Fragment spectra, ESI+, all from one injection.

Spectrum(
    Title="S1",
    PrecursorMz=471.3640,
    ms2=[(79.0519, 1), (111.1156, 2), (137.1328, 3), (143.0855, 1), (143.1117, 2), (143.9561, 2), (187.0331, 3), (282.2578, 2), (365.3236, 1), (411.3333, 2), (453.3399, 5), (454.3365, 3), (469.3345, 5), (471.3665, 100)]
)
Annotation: Precursor loses NH3 to 454.3365. Small ions: 143.0855 C11H11+, 137.1328 C10H17+. Elutes at 456 s.

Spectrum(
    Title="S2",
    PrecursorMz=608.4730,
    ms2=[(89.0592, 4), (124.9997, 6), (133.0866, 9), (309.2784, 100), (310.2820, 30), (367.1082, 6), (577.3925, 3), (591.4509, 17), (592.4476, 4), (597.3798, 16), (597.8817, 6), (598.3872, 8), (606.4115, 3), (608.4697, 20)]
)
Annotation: Likely formula C32H62O9 ([M+NH4]+, ion C32H66NO9+). This scan alone may not settle the call. (p = 0.91). Elutes at 457 s.
Ranked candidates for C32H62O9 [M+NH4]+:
- CCCCCCCCC=CCCCCCCCC(=O)OCCOCCOCCOCCOCCOCCOCCO (in silico): 16%
- not listed: 84%
Peak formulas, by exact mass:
- m/z 608.4697 precursor
- m/z 309.2784 C20H37O2+

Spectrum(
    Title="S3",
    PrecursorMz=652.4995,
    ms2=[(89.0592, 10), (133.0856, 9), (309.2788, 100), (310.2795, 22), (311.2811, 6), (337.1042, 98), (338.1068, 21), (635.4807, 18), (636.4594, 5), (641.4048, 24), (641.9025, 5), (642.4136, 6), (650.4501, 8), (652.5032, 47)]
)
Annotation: [M+NH4]+ of C34H66O10; a weak lead is CCCCCCCCC=CCCCCCCCC(=O)OCCOCCOCCOCCOCCOCCOCCOCCO or something close to it. Elutes at 456 s.

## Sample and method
Species: Homo sapiens
Instrument: maXis
Study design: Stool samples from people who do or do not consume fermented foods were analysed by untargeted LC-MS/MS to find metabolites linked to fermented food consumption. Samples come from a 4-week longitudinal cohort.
This injection: material: feces
Data set: Danone fermentation study
MassIVE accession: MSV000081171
